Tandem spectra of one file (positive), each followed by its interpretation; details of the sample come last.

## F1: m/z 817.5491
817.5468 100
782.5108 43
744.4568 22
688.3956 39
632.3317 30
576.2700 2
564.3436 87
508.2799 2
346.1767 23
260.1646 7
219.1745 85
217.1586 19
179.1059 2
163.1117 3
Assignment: C48H73N4O7+; most likely C48H69N3O7 as [M+NH4]+. No structure assigned. Class: Benzene and substituted derivatives. (p = 0.74). Retention 315 s.
Annotated peaks: 217.1586 C15H21O+; 219.1745 C15H23O+; 260.1646 C16H22NO2+; 346.1767 C18H24N3O4+; 564.3436 C33H46N3O5+; 632.3317 C36H46N3O7+ loss of C12H27N; 688.3956 C40H54N3O7+ loss of C8H19N; 744.4568 C44H62N3O7+ loss of C4H11N; 782.5108 C48H68N3O6+ loss of H2O + NH3; 817.5468 precursor
Possible structures for C48H69N3O7 [M+NH4]+ (probability): CC(C)(C)c1cc(Cn2c(=O)n(Cc3cc(C(C)(C)C)c(O)c(C(C)(C)C)c3)c(=O)n(C(O)c3cc(C(C)(C)C)c(O)c(C(C)(C)C)c3)c2=O)cc(C(C)(C)C)c1O (in silico) 0.12; CC(C)(C)c1cc(Cn2c(=O)n(Cc3cc(C(C)(C)C)c(O)c(C(C)(C)C)c3)c(=O)n(Cc3cc(C(C)(C)C)c(O)c(C(C)(C)CO)c3)c2=O)cc(C(C)(C)C)c1O (in silico) 0.04; none of these 0.84

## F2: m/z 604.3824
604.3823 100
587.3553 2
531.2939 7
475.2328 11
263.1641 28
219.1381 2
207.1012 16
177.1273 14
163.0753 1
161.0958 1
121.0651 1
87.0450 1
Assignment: Tentatively Cc1cc(CCC(=O)OCCOCCOCCOC(=O)CCc2cc(C)c(O)c(C(C)(C)C)c2)cc(C(C)(C)C)c1O (C34H50O8, [M+NH4]+). Class: Benzene and substituted derivatives. (p = 0.68). Retention 1136 s.
Annotated peaks: 121.0651 C8H9O+; 163.0753 C10H11O2+; 177.1273 C12H17O+; 207.1012 C12H15O3+; 219.1381 C14H19O2+; 263.1641 C16H23O3+; 475.2328 C26H35O8+ loss of C8H19N; 531.2939 C30H43O8+ loss of C4H11N; 587.3553 C34H51O8+ loss of NH3; 604.3823 precursor
Possible structures for C34H50O8 [M+NH4]+ (probability): Cc1cc(CCC(=O)OCCOCCOCCOC(=O)CCc2cc(C)c(O)c(C(C)(C)C)c2)cc(C(C)(C)C)c1O 0.68; Cc1cc(O)c(C(C)(C)C)cc1CCC(=O)OCCOCCOCCOC(=O)CCc1cc(C(C)(C)C)c(O)cc1C 0.05; none of these 0.27

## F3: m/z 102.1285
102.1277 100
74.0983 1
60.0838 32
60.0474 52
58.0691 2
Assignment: Ion formula probably C6H16N+. Retention 219 s.

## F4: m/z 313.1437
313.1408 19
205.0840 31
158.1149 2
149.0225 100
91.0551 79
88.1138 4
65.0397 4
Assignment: [M+H]+ of C19H20O4; probably Benzyl butyl phthalate, CCCCOC(=O)c1ccccc1C(=O)OCc1ccccc1 or a near isomer. Class: Benzene and substituted derivatives. (p = 0.81). Retention 464 s.
Annotated peaks: 91.0551 C7H7+; 149.0225 C8H5O3+ loss of C11H16O; 313.1408 precursor
Possible structures for C19H20O4 [M+H]+ (probability): Benzyl butyl phthalate, CCCCOC(=O)c1ccccc1C(=O)OCc1ccccc1 0.45; none of these 0.55

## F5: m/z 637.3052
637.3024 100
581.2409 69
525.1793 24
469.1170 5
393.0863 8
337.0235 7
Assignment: Ion formula probably C33H51O8P2+. This ion alone may not settle the call. (p = 0.75). Retention 152 s.
Annotated peaks: 337.0235 C11H15O8P2+; 393.0863 C15H23O8P2+; 469.1170 C21H27O8P2+ loss of C12H24; 525.1793 C25H35O8P2+ loss of C8H16; 581.2409 C29H43O8P2+ loss of C4H8; 637.3024 precursor

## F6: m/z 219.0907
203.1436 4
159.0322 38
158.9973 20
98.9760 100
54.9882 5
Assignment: Reads as metal adduct ion. (p = 0.71). Retention 1094 s.

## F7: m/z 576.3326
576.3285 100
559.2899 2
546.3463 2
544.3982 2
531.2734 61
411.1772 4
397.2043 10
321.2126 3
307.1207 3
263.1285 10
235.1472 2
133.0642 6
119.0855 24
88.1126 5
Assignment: Formula candidates: C35H46NO6+ (score 0.37, explains 76%). Losses from the precursor: C2H7N to 531.2734. By mass alone: 119.0855 C9H11+, 88.1126 C5H14N+. Retention 143 s.

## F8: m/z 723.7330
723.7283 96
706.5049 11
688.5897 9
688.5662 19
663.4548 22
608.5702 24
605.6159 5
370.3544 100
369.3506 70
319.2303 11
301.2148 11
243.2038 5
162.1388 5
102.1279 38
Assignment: Formula candidates: C46H95N2O3+ (score 0.50, explains 52%). Top candidate: [M+H]+ of C46H94N2O3. Under C46H95N2O3+: main product ions: 369.3506 C27H45+, 102.1279 C6H16N+. Retention 509 s.

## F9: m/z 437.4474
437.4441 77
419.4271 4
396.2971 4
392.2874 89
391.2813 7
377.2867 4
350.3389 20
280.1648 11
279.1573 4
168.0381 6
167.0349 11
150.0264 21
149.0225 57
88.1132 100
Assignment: Ion formula probably C28H57N2O+. A better scan would help confirm this. Retention 253 s.

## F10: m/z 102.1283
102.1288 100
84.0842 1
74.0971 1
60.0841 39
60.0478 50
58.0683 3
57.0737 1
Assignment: Ion formula probably C6H16N+. Retention 466 s.

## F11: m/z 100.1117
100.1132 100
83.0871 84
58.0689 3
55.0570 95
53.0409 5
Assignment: The ion is C6H14N+. A better scan would help confirm this. Retention 1071 s.

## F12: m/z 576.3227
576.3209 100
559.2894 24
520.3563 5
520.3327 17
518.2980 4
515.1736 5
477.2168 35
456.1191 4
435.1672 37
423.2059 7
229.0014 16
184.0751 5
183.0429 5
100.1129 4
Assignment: By mass alone: 100.1129 C6H14N+. Retention 108 s.

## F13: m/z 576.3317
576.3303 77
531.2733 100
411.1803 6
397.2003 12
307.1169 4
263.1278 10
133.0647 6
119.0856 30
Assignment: Formula candidates: C35H46NO6+ (score 0.22, explains 94%); C28H51NO9P+ (score 0.16, explains 94%). Losses from the precursor: C2H7N to 531.2733. By mass alone: 119.0856 C9H11+. Retention 156 s.

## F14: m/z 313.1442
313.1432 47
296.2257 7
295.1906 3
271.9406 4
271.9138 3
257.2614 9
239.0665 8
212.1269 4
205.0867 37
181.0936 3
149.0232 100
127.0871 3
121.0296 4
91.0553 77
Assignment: [M+H]+ of C19H20O4; probably Benzyl butyl phthalate, CCCCOC(=O)c1ccccc1C(=O)OCc1ccccc1 or a near isomer. Class: Benzene and substituted derivatives. (p = 0.80). Retention 220 s.
Annotated peaks: 91.0553 C7H7+; 121.0296 C7H5O2+ loss of C12H16O2; 149.0232 C8H5O3+ loss of C11H16O; 205.0867 C12H13O3+ loss of C7H8O; 313.1432 precursor
Possible structures for C19H20O4 [M+H]+ (probability): Benzyl butyl phthalate, CCCCOC(=O)c1ccccc1C(=O)OCc1ccccc1 0.44; none of these 0.56

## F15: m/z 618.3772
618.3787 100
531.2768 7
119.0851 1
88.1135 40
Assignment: Ion formula probably C29H58NNaO9P+. This ion alone may not settle the call. Retention 154 s.

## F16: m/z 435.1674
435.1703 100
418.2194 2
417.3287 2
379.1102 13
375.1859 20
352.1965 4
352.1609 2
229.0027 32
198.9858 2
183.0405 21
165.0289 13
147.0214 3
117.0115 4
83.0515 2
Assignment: Ion formula probably C19H33O7P2+. A better scan would help confirm this. Retention 99 s.

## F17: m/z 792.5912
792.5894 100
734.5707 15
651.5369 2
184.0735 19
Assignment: C46H83NO7P+; most likely C46H82NO7P as [M+H]+. No structure assigned. Class: Glycerophospholipids. (p = 0.84). Retention 386 s.
Annotated peaks: 184.0735 C5H15NO4P+; 792.5894 precursor

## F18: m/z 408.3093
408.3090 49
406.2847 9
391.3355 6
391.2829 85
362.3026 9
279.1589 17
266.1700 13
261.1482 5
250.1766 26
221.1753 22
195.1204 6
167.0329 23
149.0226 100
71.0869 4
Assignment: C24H42NO4+; most likely C24H38O4 as [M+NH4]+. No structure assigned. Class: Benzene and substituted derivatives. (p = 0.86). Retention 182 s.
Annotated peaks: 149.0226 C8H5O3+; 167.0329 C8H7O4+; 221.1753 C11H25O4+ loss of C13H17N; 279.1589 C16H23O4+ loss of C8H19N; 391.2829 C24H39O4+ loss of NH3; 408.3090 precursor
Possible structures for C24H38O4 [M+NH4]+ (probability): Bis(2-ethylhexyl) terephthalate, CCCCC(CC)COC(=O)c1ccc(C(=O)OCC(CC)CCCC)cc1 0.30; bis(2-ethylhexyl) benzene-1,3-dicarboxylate, CCCCC(CC)COC(=O)c1cccc(C(=O)OCC(CC)CCCC)c1 0.09; dioctyl benzene-1,4-dicarboxylate, CCCCCCCCOC(=O)c1ccc(C(=O)OCCCCCCCC)cc1 0.06; bis(6-methylheptyl) benzene-1,3-dicarboxylate, CC(C)CCCCCOC(=O)c1cccc(C(=O)OCCCCCC(C)C)c1 0.04; dioctyl benzene-1,3-dicarboxylate, CCCCCCCCOC(=O)c1cccc(C(=O)OCCCCCCCC)c1 0.04; none of these 0.47

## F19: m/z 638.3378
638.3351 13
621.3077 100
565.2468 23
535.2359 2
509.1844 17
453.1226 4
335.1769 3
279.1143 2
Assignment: Ion formula probably C33H54NO7P2+. (p = 0.59). Retention 292 s.
Annotated peaks: 453.1226 C21H27O7P2+ loss of C12H27N; 509.1844 C25H35O7P2+ loss of C8H19N; 565.2468 C29H43O7P2+ loss of C4H11N; 621.3077 C33H51O7P2+ loss of NH3; 638.3351 precursor
Possible structures for C33H50O7P2 [M+NH4]+ (probability): CC(C)(C)c1ccc(OP2OCC3(CO2)COP(=O)(Oc2ccc(C(C)(C)C)cc2C(C)(C)C)OC3)c(C(C)(C)C)c1 0.39; none of these 0.61

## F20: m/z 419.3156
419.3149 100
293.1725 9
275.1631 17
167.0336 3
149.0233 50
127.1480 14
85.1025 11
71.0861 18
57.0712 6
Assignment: [M+H]+ of C26H42O4; probably Diisononyl phthalate, CC(C)CCCCCCOC(=O)c1ccccc1C(=O)OCCCCCCC(C)C or a near isomer. Class: Benzene and substituted derivatives. (p = 0.76). Retention 278 s.
Annotated peaks: 71.0861 C5H11+; 127.1480 C9H19+; 149.0233 C8H5O3+; 167.0336 C8H7O4+; 275.1631 C17H23O3+ loss of C9H20O; 419.3149 precursor
Possible structures for C26H42O4 [M+H]+ (probability): Diisononyl phthalate, CC(C)CCCCCCOC(=O)c1ccccc1C(=O)OCCCCCCC(C)C 0.76; Bis(3,5,5-trimethylhexyl) phthalate, CC(CCOC(=O)c1ccccc1C(=O)OCCC(C)CC(C)(C)C)CC(C)(C)C 0.08; none of these 0.16

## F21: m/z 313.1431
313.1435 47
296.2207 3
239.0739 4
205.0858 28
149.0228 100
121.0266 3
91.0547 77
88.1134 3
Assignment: [M+H]+ of C19H20O4; probably Benzyl butyl phthalate, CCCCOC(=O)c1ccccc1C(=O)OCc1ccccc1 or a near isomer. Class: Benzene and substituted derivatives. (p = 0.81). Retention 1081 s.
Annotated peaks: 91.0547 C7H7+; 149.0228 C8H5O3+ loss of C11H16O; 205.0858 C12H13O3+ loss of C7H8O; 313.1435 precursor
Possible structures for C19H20O4 [M+H]+ (probability): Benzyl butyl phthalate, CCCCOC(=O)c1ccccc1C(=O)OCc1ccccc1 0.45; none of these 0.55

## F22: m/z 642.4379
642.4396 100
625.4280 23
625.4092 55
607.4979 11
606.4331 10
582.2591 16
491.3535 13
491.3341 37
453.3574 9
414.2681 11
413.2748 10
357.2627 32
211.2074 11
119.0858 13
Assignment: Losses from the precursor: NH3 to 625.4092. By mass alone: 119.0858 C9H11+. Retention 257 s.

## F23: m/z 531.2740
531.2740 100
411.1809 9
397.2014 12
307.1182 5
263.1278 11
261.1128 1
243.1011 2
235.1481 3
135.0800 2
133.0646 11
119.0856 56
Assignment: Formula candidates: C33H39O6+ (score 0.22, explains 98%). By mass alone: 119.0856 C9H11+. Retention 179 s.

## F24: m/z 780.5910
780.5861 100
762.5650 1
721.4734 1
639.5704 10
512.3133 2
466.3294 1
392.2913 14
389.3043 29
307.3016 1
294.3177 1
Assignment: Tentatively the lipid PE O-40:5 (C45H82NO7P, [M+H]+). (p = 0.52). Retention 456 s.
Annotated peaks: 389.3043 C25H41O3+; 392.2913 C20H43NO4P+; 512.3133 C27H47NO6P+; 639.5704 C43H75O3+ loss of C2H8NO4P; 780.5861 precursor

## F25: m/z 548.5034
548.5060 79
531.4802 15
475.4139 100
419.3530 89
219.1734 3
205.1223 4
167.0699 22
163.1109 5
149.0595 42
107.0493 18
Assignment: [M+NH4]+ of C35H62O3; probably Irganox 1076, CCCCCCCCCCCCCCCCCCOC(=O)CCc1cc(C(C)(C)C)c(O)c(C(C)(C)C)c1 or a near isomer. Class: Fatty Acyls. (p = 0.87). Retention 487 s.
Annotated peaks: 107.0493 C7H7O+; 149.0595 C9H9O2+; 163.1109 C11H15O+; 167.0699 C9H11O3+; 205.1223 C13H17O2+; 419.3530 C27H47O3+ loss of C8H19N; 475.4139 C31H55O3+ loss of C4H11N; 531.4802 C35H63O3+ loss of NH3; 548.5060 precursor
Possible structures for C35H62O3 [M+NH4]+ (probability): Irganox 1076, CCCCCCCCCCCCCCCCCCOC(=O)CCc1cc(C(C)(C)C)c(O)c(C(C)(C)C)c1 0.39; octadecyl 3-(2,3-ditert-butyl-4-hydroxyphenyl)propanoate, CCCCCCCCCCCCCCCCCCOC(=O)CCc1ccc(O)c(C(C)(C)C)c1C(C)(C)C 0.03; none of these 0.58

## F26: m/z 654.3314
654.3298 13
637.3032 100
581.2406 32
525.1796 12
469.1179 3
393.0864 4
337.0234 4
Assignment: Tentatively CC(C)(C)c1ccc(OP2(=O)OCC3(CO2)COP(=O)(Oc2ccc(C(C)(C)C)cc2C(C)(C)C)OC3)c(C(C)(C)C)c1 (C33H50O8P2, [M+NH4]+). (p = 0.63). Retention 149 s.
Annotated peaks: 393.0864 C15H23O8P2+; 525.1796 C25H35O8P2+ loss of C8H19N; 581.2406 C29H43O8P2+ loss of C4H11N; 637.3032 C33H51O8P2+ loss of NH3; 654.3298 precursor
Possible structures for C33H50O8P2 [M+NH4]+ (probability): CC(C)(C)c1ccc(OP2(=O)OCC3(CO2)COP(=O)(Oc2ccc(C(C)(C)C)cc2C(C)(C)C)OC3)c(C(C)(C)C)c1 0.63; none of these 0.37

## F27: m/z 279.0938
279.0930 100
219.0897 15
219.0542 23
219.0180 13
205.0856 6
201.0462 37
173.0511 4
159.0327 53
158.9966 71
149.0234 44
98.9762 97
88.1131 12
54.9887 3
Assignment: The ion is C18H16OP+. Some main peaks are unassigned, so the spectrum may be mixed. Retention 1100 s.

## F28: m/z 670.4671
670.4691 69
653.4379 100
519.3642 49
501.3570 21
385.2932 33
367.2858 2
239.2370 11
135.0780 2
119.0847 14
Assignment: Ion formula probably C40H64NO7+. (p = 0.62). Retention 305 s.
Annotated peaks: 119.0847 C9H11+; 239.2370 C16H31O+; 385.2932 C22H41O5+; 501.3570 C31H49O5+ loss of C9H15NO2; 653.4379 C40H61O7+ loss of NH3; 670.4691 precursor

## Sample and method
Species: Homo sapiens
Material: plasma
Clinical group: healthy control
Treatment: rest
Method: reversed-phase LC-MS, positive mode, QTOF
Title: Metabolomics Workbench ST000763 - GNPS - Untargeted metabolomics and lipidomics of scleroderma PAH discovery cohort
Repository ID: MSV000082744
